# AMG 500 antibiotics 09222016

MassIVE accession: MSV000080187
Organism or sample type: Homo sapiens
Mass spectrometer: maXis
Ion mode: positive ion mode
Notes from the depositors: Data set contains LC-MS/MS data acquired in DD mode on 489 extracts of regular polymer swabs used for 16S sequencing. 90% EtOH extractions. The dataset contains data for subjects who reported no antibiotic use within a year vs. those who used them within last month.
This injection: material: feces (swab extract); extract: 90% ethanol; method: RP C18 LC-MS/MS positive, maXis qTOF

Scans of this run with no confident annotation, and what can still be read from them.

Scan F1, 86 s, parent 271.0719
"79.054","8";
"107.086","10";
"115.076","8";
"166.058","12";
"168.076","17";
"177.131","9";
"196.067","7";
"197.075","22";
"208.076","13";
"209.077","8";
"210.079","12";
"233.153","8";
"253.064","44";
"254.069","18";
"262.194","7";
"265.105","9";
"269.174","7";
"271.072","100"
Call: Ion formula C14H11N2O4+; adduct and structure open. This scan alone may not settle the call.

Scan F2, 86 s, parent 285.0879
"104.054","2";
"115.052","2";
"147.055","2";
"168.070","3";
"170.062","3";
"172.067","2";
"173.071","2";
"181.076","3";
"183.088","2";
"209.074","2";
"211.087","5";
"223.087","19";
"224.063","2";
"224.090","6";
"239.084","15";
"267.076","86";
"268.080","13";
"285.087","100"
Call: C15H13N2O4+; most likely C15H12N2O4 as [M+H]+. No structure assigned. This scan alone may not settle the call. (p = 0.77).
Annotated peaks: 285.087 C15H13N2O4+ (precursor); 267.076 C15H11N2O3+ (loss of H2O); 223.087 C14H11N2O+ (loss of CH2O3); 211.087 C13H11N2O+ (loss of C2H2O3)

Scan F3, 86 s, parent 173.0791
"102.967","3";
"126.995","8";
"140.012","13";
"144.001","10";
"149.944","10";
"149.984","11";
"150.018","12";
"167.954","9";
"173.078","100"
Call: Best ion formula, uncertain: C6H14NaO4+. This ion alone may not settle the call.

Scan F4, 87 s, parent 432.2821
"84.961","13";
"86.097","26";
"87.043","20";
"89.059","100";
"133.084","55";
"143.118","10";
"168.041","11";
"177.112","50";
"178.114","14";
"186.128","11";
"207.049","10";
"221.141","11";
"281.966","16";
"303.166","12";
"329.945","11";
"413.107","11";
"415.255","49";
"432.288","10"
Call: Ion formula C18H42NO10+; adduct and structure open. This scan alone may not settle the call. (p = 0.96).
Annotated peaks: 415.255 C18H39O10+ (loss of NH3); 221.141 C13H19NO2+•; 207.049 C7H11O7+; 186.128 C13H16N+; 177.112 C8H17O4+; 168.041 C8H8O4+•; 89.059 C4H9O2+; 87.043 C4H7O2+; 86.097 C5H12N+

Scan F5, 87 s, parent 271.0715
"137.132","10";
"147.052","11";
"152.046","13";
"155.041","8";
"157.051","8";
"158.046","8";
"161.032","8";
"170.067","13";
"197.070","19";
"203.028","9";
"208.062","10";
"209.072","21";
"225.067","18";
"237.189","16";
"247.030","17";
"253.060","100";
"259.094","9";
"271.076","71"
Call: Losses from the precursor: H2O to 253.060, CH2O2 to 225.067, C2H2O3 to 197.070. Ranked ion formulas (unconfirmed): C14H11N2O4+, score 0.93. The first would be C14H10N2O4 as [M+H]+. If C14H11N2O4+: assigned ions: 253.060 C14H9N2O3+, 225.067 C13H9N2O2+, 209.072 C13H9N2O+, 197.070 C12H9N2O+.

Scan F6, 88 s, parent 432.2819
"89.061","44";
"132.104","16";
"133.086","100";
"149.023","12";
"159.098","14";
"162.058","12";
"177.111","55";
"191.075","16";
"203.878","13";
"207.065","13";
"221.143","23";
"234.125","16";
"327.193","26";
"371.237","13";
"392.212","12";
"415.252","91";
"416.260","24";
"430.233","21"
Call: Ion formula C18H42NO10+; adduct and structure open. This scan alone may not settle the call. (p = 0.96).
Annotated peaks: 415.252 C18H39O10+ (loss of NH3); 234.125 C14H18O3+•; 207.065 C11H11O4+; 177.111 C8H17O4+; 149.023 C8H5O3+; 133.086 C6H13O3+; 89.061 C4H9O2+

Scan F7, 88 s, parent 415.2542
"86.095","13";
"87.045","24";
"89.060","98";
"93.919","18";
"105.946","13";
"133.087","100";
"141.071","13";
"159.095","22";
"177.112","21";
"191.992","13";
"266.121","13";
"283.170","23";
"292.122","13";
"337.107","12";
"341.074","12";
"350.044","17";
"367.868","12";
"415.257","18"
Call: Small ions: 133.087 C6H13O3+, 89.060 C4H9O2+. Possible markers: 133.087 (polyethylene glycol unit), 89.060 (polyethylene glycol unit).

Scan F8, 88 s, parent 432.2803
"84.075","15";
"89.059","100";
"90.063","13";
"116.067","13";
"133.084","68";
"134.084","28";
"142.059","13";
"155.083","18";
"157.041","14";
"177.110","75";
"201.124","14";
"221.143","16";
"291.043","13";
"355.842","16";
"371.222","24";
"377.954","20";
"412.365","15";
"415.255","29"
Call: Ion formula C18H42NO10+; adduct and structure open. Some main peaks are unassigned, so the spectrum may be mixed.

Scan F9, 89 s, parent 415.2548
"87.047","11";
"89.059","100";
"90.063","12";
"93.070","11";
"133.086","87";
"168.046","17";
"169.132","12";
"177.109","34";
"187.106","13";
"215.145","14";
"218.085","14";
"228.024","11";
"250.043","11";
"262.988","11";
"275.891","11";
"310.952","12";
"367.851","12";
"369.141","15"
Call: Likely Nonaethylene glycol, OCCOCCOCCOCCOCCOCCOCCOCCOCCO (C18H38O10, [M+H]+).

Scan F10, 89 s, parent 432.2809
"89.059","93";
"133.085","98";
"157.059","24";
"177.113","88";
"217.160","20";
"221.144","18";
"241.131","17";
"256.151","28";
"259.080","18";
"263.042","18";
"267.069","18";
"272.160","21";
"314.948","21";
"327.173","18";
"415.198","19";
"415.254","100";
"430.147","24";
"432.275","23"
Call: Best ion formula, uncertain: C18H42NO10+.

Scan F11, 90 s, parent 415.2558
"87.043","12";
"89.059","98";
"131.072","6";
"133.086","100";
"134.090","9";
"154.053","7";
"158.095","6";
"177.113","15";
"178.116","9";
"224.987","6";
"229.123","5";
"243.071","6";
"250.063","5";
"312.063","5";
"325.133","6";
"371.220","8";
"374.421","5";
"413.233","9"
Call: Likely Nonaethylene glycol, OCCOCCOCCOCCOCCOCCOCCOCCOCCO (C18H38O10, [M+H]+). This scan alone may not settle the call. (p = 0.77).
Possible structures for C18H38O10 [M+H]+ (probability): Nonaethylene glycol, OCCOCCOCCOCCOCCOCCOCCOCCOCCO (77%); COCOCOCCCOCOCCCOCOCCCOCCOCCO (4%); none of these (19%)
Annotated peaks: 243.071 C7H15O9+; 177.113 C8H17O4+; 133.086 C6H13O3+; 89.059 C4H9O2+; 87.043 C4H7O2+

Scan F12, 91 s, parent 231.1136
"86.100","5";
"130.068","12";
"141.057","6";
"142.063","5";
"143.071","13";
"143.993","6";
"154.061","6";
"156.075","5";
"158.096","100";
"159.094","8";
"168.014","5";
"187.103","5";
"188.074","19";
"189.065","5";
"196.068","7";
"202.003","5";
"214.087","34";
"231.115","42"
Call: Likely Tetrahydroharman-3-carboxylic acid, CC1NC(C(=O)O)Cc2c1[nH]c1ccccc21 (C13H14N2O2, [M+H]+). This scan alone may not settle the call. (p = 0.80).
Possible structures for C13H14N2O2 [M+H]+ (probability): Tetrahydroharman-3-carboxylic acid, CC1NC(C(=O)O)Cc2c1[nH]c1ccccc21 (80%); none of these (20%)
Annotated peaks: 231.115 C13H15N2O2+ (precursor); 214.087 C13H12NO2+ (loss of NH3); 189.065 C10H9N2O2+ (loss of C3H6); 158.096 C11H12N+ (loss of C2H3NO2)

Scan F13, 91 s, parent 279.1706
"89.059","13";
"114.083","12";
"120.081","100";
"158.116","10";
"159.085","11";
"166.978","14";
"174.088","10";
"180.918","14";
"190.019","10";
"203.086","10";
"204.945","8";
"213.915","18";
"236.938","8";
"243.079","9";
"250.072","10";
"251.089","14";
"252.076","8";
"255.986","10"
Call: C15H23N2O3+; most likely C15H22N2O3 as [M+H]+. No structure assigned.

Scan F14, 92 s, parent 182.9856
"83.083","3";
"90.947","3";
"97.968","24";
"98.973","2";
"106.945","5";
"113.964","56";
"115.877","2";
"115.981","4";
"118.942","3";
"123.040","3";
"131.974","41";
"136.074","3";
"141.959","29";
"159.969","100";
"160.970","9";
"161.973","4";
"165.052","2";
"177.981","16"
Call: Likely inorganic or metal-containing ion. (p = 0.80)

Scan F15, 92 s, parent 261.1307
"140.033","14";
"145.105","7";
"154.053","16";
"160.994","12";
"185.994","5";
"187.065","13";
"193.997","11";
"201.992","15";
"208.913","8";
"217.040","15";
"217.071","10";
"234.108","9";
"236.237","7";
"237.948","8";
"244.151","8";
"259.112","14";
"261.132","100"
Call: Best ion formula, uncertain: C10H22NaO6+. This ion alone may not settle the call.

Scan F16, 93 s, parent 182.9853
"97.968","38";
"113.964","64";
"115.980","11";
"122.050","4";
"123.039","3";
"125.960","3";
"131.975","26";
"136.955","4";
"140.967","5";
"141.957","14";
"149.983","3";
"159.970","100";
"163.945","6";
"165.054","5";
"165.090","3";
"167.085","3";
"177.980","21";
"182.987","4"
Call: Likely inorganic or metal-containing ion. (p = 0.80)

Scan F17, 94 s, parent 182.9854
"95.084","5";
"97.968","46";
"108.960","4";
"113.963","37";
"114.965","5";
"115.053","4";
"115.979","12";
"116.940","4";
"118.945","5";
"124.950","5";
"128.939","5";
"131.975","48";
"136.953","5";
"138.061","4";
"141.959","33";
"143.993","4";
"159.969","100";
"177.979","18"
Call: Likely inorganic or metal-containing ion. (p = 0.80)

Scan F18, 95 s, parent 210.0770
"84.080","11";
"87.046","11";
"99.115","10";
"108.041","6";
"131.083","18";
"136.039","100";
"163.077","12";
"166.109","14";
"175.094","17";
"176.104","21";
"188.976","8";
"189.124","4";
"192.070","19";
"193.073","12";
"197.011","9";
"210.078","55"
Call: Small ions: 84.080 C5H10N+. Ranked ion formulas (unconfirmed): C10H12NO4+, score 0.63. The first would be C10H11NO4 as [M+H]+.

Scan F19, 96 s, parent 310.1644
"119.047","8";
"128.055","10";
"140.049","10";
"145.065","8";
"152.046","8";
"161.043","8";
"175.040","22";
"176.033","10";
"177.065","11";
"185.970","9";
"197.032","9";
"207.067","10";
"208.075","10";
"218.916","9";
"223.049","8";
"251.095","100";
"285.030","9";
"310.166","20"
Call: Best ion formula, uncertain: C16H24NO5+. Some main peaks are unassigned, so the spectrum may be mixed.

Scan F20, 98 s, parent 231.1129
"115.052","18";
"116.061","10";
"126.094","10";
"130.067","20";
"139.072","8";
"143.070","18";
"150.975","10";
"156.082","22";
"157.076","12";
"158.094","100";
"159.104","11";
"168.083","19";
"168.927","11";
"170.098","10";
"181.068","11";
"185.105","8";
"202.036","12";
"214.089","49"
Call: C13H15N2O2+; most likely C13H14N2O2 as [M+H]+. No structure assigned. Some main peaks are unassigned, so the spectrum may be mixed.

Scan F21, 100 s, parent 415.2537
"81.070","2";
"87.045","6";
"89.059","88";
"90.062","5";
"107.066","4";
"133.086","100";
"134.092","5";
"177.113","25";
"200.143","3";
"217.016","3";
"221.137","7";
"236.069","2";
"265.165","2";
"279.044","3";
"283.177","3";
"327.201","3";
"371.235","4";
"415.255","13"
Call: Likely Nonaethylene glycol, OCCOCCOCCOCCOCCOCCOCCOCCOCCO (C18H38O10, [M+H]+). (p = 0.83).
Possible structures for C18H38O10 [M+H]+ (probability): Nonaethylene glycol, OCCOCCOCCOCCOCCOCCOCCOCCOCCO (83%); none of these (17%)
Annotated peaks: 415.255 C18H39O10+ (precursor); 221.137 C10H21O5+; 133.086 C6H13O3+; 89.059 C4H9O2+

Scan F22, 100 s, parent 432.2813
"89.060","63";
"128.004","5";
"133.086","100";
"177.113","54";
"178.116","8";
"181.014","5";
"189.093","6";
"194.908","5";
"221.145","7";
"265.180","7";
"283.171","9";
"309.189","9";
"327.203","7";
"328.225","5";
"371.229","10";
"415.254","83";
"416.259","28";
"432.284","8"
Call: Likely Nonaethylene glycol, OCCOCCOCCOCCOCCOCCOCCOCCOCCO (C18H38O10, [M+NH4]+). Likely class: Organooxygen compounds. (p = 0.83).
Possible structures for C18H38O10 [M+NH4]+ (probability): Nonaethylene glycol, OCCOCCOCCOCCOCCOCCOCCOCCOCCO (83%); none of these (17%)
Annotated peaks: 432.284 C18H42NO10+ (precursor); 415.254 C18H39O10+ (loss of NH3); 371.229 C16H35O9+ (loss of C2H7NO); 177.113 C8H17O4+; 133.086 C6H13O3+; 89.060 C4H9O2+

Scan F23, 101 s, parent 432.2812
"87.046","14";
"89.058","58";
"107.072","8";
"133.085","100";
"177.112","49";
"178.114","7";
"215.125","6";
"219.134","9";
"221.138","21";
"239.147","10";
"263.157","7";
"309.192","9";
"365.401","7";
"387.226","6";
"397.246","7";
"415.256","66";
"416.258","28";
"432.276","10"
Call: Best ion formula, uncertain: C18H42NO10+. This scan alone may not settle the call. (p = 0.79).
Annotated peaks: 432.276 C18H42NO10+ (precursor); 415.256 C18H39O10+ (loss of NH3); 239.147 C10H23O6+; 221.138 C10H21O5+; 177.112 C8H17O4+; 133.085 C6H13O3+

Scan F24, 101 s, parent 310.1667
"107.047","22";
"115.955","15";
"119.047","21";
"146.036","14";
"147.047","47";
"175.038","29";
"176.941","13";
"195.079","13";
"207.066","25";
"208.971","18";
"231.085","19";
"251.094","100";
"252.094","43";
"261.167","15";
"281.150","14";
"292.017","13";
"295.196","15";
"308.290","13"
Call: Best ion formula, uncertain: C16H24NO5+. Some main peaks are unassigned, so the spectrum may be mixed.

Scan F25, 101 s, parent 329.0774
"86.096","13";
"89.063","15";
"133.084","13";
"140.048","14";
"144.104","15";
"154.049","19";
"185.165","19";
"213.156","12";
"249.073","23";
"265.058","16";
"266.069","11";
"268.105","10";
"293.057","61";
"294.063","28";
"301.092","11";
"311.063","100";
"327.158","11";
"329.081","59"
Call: Small ions: 86.096 C5H12N+.
